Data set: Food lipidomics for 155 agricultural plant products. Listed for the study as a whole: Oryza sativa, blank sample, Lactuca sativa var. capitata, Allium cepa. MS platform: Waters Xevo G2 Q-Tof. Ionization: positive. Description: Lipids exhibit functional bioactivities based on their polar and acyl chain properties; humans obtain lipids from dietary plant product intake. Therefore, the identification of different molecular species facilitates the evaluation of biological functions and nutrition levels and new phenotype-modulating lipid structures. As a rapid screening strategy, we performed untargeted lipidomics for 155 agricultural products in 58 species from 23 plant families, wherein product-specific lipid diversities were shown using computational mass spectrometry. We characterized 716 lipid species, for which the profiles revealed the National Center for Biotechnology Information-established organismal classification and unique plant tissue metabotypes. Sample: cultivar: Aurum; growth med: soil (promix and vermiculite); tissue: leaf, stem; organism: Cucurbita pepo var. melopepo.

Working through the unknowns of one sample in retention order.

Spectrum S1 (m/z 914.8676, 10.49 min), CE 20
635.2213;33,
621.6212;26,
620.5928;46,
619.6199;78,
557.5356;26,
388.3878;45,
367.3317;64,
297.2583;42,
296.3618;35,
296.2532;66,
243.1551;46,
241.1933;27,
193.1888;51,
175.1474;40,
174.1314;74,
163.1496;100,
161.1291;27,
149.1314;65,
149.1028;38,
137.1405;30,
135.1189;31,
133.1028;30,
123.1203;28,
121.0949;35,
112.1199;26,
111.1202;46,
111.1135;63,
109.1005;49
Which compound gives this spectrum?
By mass alone: 163.1496 C12H19+. No confident formula. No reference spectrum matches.

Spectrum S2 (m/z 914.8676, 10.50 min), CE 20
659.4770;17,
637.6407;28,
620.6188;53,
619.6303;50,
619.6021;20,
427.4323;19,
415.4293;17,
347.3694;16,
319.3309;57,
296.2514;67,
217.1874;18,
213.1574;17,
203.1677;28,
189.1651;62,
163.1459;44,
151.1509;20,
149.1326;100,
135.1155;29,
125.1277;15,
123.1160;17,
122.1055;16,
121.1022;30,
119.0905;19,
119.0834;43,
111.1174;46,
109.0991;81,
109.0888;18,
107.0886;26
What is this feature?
By mass alone: 111.1174 C8H15+. No confident formula. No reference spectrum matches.

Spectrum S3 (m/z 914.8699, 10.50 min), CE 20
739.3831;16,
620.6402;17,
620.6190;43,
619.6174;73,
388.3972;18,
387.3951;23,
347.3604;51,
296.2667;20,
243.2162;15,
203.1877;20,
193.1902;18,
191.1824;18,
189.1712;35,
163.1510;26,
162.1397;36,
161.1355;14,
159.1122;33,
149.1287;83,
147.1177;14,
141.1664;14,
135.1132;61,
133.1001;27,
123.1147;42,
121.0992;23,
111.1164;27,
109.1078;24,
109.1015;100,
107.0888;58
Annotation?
Tentative composition C63H112NO2+. Much of the strong signal is not assigned to this ion.

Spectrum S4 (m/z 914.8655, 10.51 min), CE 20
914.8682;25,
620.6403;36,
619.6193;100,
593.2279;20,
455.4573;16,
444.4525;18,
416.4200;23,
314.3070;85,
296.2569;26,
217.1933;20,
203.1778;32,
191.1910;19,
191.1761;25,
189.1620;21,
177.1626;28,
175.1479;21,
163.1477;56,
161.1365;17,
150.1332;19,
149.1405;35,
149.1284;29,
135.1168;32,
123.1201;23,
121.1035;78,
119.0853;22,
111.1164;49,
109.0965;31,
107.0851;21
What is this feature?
By mass alone: 149.1405 C5H17N4O+, 111.1164 C8H15+. No confident formula. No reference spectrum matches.

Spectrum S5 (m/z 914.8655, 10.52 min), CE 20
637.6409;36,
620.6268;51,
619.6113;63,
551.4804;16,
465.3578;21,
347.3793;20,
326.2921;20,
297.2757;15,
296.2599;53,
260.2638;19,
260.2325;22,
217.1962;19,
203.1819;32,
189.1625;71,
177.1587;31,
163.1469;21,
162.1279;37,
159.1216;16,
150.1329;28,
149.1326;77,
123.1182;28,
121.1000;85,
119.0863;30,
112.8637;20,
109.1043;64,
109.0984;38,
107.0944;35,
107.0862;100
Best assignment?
By mass alone: 123.1182 C9H15+, 107.0862 C8H11+. No confident formula. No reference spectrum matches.

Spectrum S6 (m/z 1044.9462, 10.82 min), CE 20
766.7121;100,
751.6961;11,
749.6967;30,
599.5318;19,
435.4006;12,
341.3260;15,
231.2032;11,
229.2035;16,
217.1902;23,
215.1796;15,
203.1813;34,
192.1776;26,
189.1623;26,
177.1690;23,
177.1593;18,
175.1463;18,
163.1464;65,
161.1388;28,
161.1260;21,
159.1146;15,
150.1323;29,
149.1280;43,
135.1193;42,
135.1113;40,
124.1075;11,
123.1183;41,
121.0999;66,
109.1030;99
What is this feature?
By mass alone: 161.1388 C6H17N4O+, 135.1113 C5H15N2O2+, 123.1183 C9H15+, 109.1030 C8H13+. No confident formula. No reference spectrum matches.

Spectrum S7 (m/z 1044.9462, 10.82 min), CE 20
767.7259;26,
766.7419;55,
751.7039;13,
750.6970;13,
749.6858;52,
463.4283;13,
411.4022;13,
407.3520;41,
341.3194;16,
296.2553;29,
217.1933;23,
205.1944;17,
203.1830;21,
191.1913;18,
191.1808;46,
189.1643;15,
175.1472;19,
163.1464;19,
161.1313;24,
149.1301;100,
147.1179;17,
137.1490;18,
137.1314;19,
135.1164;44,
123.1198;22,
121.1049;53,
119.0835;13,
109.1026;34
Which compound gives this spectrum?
By mass alone: 109.1026 C8H13+. No confident formula. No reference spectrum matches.

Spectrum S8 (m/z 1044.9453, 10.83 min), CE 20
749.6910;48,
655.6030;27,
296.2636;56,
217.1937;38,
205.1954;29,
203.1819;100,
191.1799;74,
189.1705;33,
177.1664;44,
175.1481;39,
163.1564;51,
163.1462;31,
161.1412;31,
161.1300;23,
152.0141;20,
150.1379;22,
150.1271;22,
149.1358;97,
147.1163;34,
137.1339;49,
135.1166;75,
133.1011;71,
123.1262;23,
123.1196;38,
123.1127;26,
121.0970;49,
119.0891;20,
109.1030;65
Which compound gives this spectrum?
By mass alone: 163.1564 C6H19N4O+, 161.1412 C6H17N4O+, 137.1339 C10H17+, 109.1030 C8H13+. No confident formula. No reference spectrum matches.
